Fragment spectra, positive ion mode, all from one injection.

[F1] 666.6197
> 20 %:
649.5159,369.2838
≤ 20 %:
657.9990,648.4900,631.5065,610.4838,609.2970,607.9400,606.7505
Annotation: Ion formula C45H80NO2+; adduct and structure open. A better scan would help confirm this. Much of the strong signal is not assigned to this ion. tR 1704 s.

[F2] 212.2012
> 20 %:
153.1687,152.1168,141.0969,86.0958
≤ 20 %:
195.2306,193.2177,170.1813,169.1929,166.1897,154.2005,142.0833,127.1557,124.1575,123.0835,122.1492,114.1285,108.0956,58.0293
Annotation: Ion formula probably C13H26NO+. tR 1709 s.

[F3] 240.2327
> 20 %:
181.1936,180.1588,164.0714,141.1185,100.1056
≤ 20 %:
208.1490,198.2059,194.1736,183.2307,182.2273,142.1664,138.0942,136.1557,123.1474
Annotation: Ion formula probably C15H30NO+. tR 1717 s.

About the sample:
Mass spectrometer: LTQ Velos ETD
Study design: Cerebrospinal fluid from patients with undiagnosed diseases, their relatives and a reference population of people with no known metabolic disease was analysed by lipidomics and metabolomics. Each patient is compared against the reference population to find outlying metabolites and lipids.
Method: LC-MS/MS lipidomics, positive mode
Run type: pooled QC
Project: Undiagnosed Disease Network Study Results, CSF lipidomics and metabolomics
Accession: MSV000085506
